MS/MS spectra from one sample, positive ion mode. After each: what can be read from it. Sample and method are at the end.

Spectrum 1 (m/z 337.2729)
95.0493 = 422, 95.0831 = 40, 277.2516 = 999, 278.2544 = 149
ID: Tentative composition C21H37O3+. This ion alone may not settle the call. Estimated probability 0.55. It comes off at 5.9 min.
Peak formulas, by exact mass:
95.0493 C6H7O+
277.2516 C19H33O+ (loss of C2H4O2)

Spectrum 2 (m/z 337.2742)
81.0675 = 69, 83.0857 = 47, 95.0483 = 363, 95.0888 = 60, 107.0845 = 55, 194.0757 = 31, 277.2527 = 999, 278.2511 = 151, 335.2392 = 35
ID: Tentative composition C21H37O3+. This ion alone may not settle the call. Estimated probability 0.63. It comes off at 5.9 min.
Peak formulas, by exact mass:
83.0857 C6H11+
95.0483 C6H7O+
107.0845 C8H11+
277.2527 C19H33O+ (loss of C2H4O2)

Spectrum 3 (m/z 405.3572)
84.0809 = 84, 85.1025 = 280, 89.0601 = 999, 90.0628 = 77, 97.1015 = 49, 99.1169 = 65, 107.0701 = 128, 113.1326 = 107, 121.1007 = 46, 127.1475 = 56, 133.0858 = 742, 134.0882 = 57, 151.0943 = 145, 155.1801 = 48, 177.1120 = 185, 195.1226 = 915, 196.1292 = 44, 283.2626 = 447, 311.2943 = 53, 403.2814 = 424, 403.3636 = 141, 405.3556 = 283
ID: Tentatively 2-[2-[2-(2-pentadecoxyethoxy)ethoxy]ethoxy]ethanol, CCCCCCCCCCCCCCCOCCOCCOCCOCCO or a related isomer (C23H48O5, [M+H]+). Class: Organooxygen compounds. Estimated probability 0.64. It comes off at 6.0 min.
Possible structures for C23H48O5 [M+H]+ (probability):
2-[2-[2-(2-pentadecoxyethoxy)ethoxy]ethoxy]ethanol, CCCCCCCCCCCCCCCOCCOCCOCCOCCO (64%)
other (36%)
Peak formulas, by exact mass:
97.1015 C7H13+
99.1169 C7H15+
107.0701 C4H11O3+
113.1326 C8H17+
121.1007 C9H13+
127.1475 C9H19+
155.1801 C11H23+
195.1226 C8H19O5+
311.2943 C20H39O2+ (loss of C3H10O3)
405.3556 C23H49O5+ precursor

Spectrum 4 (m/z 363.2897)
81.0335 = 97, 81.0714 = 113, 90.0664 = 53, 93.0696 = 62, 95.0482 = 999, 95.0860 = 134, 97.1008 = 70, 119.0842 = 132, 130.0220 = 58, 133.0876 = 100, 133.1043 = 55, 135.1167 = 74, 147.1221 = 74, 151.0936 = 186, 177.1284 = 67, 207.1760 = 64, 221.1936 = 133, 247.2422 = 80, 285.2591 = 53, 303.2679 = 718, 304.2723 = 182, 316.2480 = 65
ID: Neutral losses: C2H4O2 to 303.2679. Tentative formulas, best first: C23H39O3+ (49% of fragment height). Assuming C23H39O3+: fragments: 303.2679 C21H35O+, 247.2422 C18H31+, 135.1167 C10H15+, 97.1008 C7H13+, 95.0860 C7H11+, 95.0482 C6H7O+, 93.0696 C7H9+, 81.0335 C5H5O+. It comes off at 6.0 min.

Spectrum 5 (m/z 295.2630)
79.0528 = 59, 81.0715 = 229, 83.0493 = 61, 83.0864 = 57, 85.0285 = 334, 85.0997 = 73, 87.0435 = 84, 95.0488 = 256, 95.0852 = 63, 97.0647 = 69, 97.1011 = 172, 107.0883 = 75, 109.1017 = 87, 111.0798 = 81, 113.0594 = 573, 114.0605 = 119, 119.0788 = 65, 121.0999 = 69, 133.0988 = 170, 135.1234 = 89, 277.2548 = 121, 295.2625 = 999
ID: Ion C19H35O2+, likely [M+H]+ of C19H34O2; structure open. This scan alone may not settle the call. Estimated probability 0.75. It comes off at 6.0 min.
Peak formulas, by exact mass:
83.0493 C5H7O+
85.0285 C4H5O2+
87.0435 C4H7O2+
95.0488 C6H7O+
95.0852 C7H11+
97.0647 C6H9O+ (loss of C13H26O)
97.1011 C7H13+ (loss of C12H22O2)
109.1017 C8H13+ (loss of C11H22O2)
111.0798 C7H11O+ (loss of C12H24O)
113.0594 C6H9O2+ (loss of C13H26)
295.2625 C19H35O2+ precursor

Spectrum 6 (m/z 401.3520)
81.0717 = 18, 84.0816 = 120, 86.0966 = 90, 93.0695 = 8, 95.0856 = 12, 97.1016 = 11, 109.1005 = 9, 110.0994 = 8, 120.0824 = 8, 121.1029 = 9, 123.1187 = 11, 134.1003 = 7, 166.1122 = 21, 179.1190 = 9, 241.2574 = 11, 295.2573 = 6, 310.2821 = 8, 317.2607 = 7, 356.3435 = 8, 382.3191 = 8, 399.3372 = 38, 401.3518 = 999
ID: Tentative composition C26H45N2O+. This scan alone may not settle the call. Estimated probability 0.87. It comes off at 6.0 min.
Possible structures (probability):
Stellettamide A, CC(C)=CCCC(C)=CCCC(C)C=CC(=O)NCC1CC[N+]2(C)CCCCC12 as [M]+ (25%)
CC1=C(CCC(C)N(C)Cc2ccc(OC(C)CN(C)C)cc2)C(C)(C)CCC1 as [M+H]+ (12%)
sarcocine, CC(=O)N(C)C(C)C1CCC2C3CC=C4CC(N(C)C)CCC4(C)C3CCC21C as [M+H]+ (3%)
other (60%)
Peak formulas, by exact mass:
84.0816 C5H10N+
86.0966 C5H12N+
93.0695 C7H9+
95.0856 C7H11+
97.1016 C7H13+
109.1005 C8H13+
401.3518 C26H45N2O+ precursor

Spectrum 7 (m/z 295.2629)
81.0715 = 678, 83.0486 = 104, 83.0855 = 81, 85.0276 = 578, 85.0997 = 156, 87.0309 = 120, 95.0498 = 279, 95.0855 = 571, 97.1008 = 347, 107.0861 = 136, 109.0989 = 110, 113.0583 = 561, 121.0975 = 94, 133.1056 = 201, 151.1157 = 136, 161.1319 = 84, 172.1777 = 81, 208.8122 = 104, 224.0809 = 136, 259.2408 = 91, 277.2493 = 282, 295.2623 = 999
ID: Ion C19H35O2+, likely [M+H]+ of C19H34O2; structure open. It comes off at 6.1 min.

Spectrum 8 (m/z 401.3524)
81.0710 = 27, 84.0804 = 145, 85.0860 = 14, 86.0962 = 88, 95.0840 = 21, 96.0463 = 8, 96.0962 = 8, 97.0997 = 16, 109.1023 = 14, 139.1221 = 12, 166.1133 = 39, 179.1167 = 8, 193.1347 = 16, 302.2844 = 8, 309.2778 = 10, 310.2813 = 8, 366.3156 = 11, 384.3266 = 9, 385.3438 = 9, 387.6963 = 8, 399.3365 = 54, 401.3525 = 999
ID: Tentative composition C26H45N2O+. Estimated probability 0.89. It comes off at 6.1 min.
Possible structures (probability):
Stellettamide A, CC(C)=CCCC(C)=CCCC(C)C=CC(=O)NCC1CC[N+]2(C)CCCCC12 as [M]+ (30%)
CC1=C(CCC(C)N(C)Cc2ccc(OC(C)CN(C)C)cc2)C(C)(C)CCC1 as [M+H]+ (15%)
sarcocine, CC(=O)N(C)C(C)C1CCC2C3CC=C4CC(N(C)C)CCC4(C)C3CCC21C as [M+H]+ (4%)
other (51%)
Peak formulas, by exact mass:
84.0804 C5H10N+
86.0962 C5H12N+
139.1221 C8H15N2+
179.1167 C10H15N2O+
302.2844 C21H36N+ (loss of C5H9NO)
366.3156 C26H40N+ (loss of H2O + NH3)
384.3266 C26H42NO+ (loss of NH3)
401.3525 C26H45N2O+ precursor

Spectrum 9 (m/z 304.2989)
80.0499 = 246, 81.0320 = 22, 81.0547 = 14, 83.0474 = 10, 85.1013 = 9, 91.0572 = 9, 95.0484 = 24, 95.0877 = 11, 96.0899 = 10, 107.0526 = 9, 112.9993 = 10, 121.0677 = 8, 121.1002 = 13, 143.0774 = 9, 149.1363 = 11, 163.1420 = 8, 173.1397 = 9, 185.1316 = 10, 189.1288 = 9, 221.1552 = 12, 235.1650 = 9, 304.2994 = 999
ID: Tentative composition C21H38N+. Class: Pyridines and derivatives. Estimated probability 0.86. It comes off at 6.1 min.
Peak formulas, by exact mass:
80.0499 C5H6N+
121.1002 C9H13+ (loss of C12H25N)
304.2994 C21H38N+ precursor

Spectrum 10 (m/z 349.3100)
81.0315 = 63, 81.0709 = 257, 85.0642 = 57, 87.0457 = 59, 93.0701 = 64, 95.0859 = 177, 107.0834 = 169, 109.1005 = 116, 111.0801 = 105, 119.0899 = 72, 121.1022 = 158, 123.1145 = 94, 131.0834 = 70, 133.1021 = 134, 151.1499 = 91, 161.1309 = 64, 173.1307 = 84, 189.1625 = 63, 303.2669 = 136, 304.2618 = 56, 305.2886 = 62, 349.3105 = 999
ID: Tentative composition C23H41O2+. It comes off at 6.1 min.

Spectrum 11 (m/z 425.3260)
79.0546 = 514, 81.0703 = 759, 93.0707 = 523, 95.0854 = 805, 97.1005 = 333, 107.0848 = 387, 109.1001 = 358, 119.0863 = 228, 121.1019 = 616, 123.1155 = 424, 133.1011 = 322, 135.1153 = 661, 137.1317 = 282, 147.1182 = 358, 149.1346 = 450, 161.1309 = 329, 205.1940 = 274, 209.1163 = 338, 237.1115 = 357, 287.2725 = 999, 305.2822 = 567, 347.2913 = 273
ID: Tentative formulas, best first: C25H45O5+ (56% of fragment height). Top candidate: [M+H]+ of C25H44O5. Assuming C25H45O5+: fragment formulas: 305.2822 C21H37O+, 287.2725 C21H35+, 209.1163 C12H17O3+, 205.1940 C15H25+, 137.1317 C10H17+, 133.1011 C10H13+, 121.1019 C9H13+, 119.0863 C9H11+, 109.1001 C8H13+, 107.0848 C8H11+, 97.1005 C7H13+, 95.0854 C7H11+, 93.0707 C7H9+, 81.0703 C6H9+, 79.0546 C6H7+. It comes off at 6.2 min.

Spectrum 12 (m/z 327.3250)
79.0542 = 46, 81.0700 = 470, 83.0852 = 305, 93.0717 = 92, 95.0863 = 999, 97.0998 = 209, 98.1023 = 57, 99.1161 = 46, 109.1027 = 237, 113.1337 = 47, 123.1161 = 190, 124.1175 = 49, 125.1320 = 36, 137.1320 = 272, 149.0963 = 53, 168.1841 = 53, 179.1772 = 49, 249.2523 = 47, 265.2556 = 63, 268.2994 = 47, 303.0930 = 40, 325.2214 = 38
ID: Tentative composition C21H43O2+. This ion alone may not settle the call. Estimated probability 0.79. It comes off at 6.2 min.
Peak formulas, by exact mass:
79.0542 C6H7+
81.0700 C6H9+
83.0852 C6H11+
95.0863 C7H11+
99.1161 C7H15+
123.1161 C9H15+
137.1320 C10H17+ (loss of C11H26O2)

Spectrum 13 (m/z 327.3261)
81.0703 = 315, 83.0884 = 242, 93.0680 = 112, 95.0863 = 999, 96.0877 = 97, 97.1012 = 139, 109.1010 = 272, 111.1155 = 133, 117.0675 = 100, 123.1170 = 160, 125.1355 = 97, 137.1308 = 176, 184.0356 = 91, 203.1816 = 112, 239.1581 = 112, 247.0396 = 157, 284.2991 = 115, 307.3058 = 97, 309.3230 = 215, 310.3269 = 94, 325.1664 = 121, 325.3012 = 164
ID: Tentative composition C21H43O2+. Estimated probability 0.57. It comes off at 6.3 min.
Peak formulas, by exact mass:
81.0703 C6H9+
95.0863 C7H11+
97.1012 C7H13+
109.1010 C8H13+
123.1170 C9H15+

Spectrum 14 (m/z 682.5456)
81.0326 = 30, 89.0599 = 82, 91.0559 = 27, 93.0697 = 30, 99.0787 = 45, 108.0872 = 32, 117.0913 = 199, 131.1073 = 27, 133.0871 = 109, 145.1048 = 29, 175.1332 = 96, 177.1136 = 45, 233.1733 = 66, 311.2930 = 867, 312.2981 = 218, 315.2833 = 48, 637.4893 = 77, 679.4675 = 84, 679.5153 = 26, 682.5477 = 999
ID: Tentatively CCCCCCCCCCCCCCCCCC(=O)OCCOCCOCCOCCOCCOCCOCCOCCOCC or a related isomer (C36H72O10, [M+NH4]+). Class: Fatty Acyls. Estimated probability 0.62. It comes off at 6.3 min.
Possible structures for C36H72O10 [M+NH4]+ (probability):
CCCCCCCCCCCCCCCCCC(=O)OCCOCCOCCOCCOCCOCCOCCOCCOCC (62%)
CCCCCCCCC=CCCCCCCCCOCCOCCOCCOCCOCCOCCOCCOCCOCCO (4%)
other (34%)
Peak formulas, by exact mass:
117.0913 C6H13O2+
175.1332 C9H19O3+
233.1733 C12H25O4+
311.2930 C20H39O2+
637.4893 C34H69O10+ (loss of C2H7N)
682.5477 C36H76NO10+ precursor

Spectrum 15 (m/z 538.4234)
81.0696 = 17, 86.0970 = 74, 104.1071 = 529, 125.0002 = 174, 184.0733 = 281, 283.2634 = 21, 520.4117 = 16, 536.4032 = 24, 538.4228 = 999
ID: Ion C28H61NO6P+, likely [M+H]+ of C28H60NO6P; structure open. Class: Glycerophospholipids. Estimated probability 0.86. It comes off at 6.3 min.
Peak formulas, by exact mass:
86.0970 C5H12N+
104.1071 C5H14NO+
125.0002 C2H6O4P+
184.0733 C5H15NO4P+
538.4228 C28H61NO6P+ precursor

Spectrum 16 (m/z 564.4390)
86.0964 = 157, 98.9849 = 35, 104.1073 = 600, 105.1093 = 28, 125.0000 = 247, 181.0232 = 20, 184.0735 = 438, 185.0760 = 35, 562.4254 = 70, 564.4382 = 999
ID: Tentatively the lipid LPC O-22:1 (C30H62NO6P, [M+H]+). Estimated probability 0.92. It comes off at 6.3 min.
Peak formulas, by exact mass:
86.0964 C5H12N+
98.9849 H4O4P+
104.1073 C5H14NO+
125.0000 C2H6O4P+
184.0735 C5H15NO4P+
564.4382 C30H63NO6P+ precursor

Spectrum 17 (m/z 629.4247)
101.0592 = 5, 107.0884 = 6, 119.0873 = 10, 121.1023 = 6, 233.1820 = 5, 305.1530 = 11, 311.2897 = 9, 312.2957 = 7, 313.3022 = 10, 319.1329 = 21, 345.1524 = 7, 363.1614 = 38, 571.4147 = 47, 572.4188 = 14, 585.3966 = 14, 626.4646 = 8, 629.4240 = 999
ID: Tentatively CCCCCCCCCCCCCCCCCC(=O)OCCOCCOCCOCCOCCOCCOCC(=O)O or a related isomer (C32H62O10, [M+Na]+). Estimated probability 0.62. It comes off at 6.3 min.
Possible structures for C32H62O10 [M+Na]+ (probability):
CCCCCCCCCCCCCCCCCC(=O)OCCOCCOCCOCCOCCOCCOCC(=O)O (62%)
polysorbate 60, CCCCCCCCCCCCCCCCCC(=O)OCCOCC(OCCO)C1OCC(OCCO)C1OCCO (5%)
other (33%)
Peak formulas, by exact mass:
101.0592 C5H9O2+
363.1614 C14H28NaO9+
571.4147 C30H60NaO8+ (loss of C2H2O2)
629.4240 C32H62NaO10+ precursor

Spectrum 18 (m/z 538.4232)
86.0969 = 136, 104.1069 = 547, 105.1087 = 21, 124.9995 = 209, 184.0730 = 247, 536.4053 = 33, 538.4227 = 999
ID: Ion C28H61NO6P+, likely [M+H]+ of C28H60NO6P; structure open. Estimated probability 0.85. It comes off at 6.3 min.
Peak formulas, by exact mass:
86.0969 C5H12N+
104.1069 C5H14NO+
124.9995 C2H6O4P+
184.0730 C5H15NO4P+
538.4227 C28H61NO6P+ precursor

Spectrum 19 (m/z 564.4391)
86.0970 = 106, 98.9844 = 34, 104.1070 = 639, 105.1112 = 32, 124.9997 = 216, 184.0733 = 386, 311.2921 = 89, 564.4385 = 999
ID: Ion C30H63NO6P+, likely [M+H]+ of C30H62NO6P; structure open. Class: Glycerophospholipids. Estimated probability 0.92. It comes off at 6.4 min.
Peak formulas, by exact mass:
86.0970 C5H12N+
98.9844 H4O4P+
104.1070 C5H14NO+
124.9997 C2H6O4P+
184.0733 C5H15NO4P+
564.4385 C30H63NO6P+ precursor

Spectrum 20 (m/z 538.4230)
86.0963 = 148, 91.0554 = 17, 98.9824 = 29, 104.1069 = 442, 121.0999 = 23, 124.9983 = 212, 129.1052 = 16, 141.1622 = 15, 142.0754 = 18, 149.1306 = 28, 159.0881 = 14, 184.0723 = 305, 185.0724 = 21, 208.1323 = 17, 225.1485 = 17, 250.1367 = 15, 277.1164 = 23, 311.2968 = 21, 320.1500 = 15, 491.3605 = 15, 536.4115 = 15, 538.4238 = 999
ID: Ion C28H61NO6P+, likely [M+H]+ of C28H60NO6P; structure open. This scan alone may not settle the call. Estimated probability 0.82. It comes off at 6.4 min.
Peak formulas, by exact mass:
86.0963 C5H12N+
104.1069 C5H14NO+
184.0723 C5H15NO4P+
538.4238 C28H61NO6P+ precursor

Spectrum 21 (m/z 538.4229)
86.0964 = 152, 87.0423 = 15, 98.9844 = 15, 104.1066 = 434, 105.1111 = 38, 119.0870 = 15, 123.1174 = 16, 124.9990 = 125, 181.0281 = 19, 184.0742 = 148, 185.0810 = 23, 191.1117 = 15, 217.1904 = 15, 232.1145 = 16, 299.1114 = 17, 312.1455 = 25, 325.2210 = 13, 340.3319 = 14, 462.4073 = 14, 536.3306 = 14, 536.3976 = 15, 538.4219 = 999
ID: Tentatively the lipid LPC O-20:0 (C28H60NO6P, [M+H]+). Estimated probability 0.65. It comes off at 6.4 min.
Peak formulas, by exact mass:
86.0964 C5H12N+
104.1066 C5H14NO+
124.9990 C2H6O4P+
538.4219 C28H61NO6P+ precursor

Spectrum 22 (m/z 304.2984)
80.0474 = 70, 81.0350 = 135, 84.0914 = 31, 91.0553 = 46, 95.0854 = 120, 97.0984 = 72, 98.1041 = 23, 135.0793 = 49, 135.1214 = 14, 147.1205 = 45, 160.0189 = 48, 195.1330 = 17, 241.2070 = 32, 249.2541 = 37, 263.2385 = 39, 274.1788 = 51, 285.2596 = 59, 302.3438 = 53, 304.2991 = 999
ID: Composition C21H38N+; not identified further. This scan alone may not settle the call. It comes off at 6.4 min.

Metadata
Species: Homo sapiens
Acquired on: maXis
Sample: extract: 90% ethanol; material: feces (swab extract); method: RP C18 LC-MS/MS positive, maXis qTOF
Project: AMG 500 antibiotics 09222016
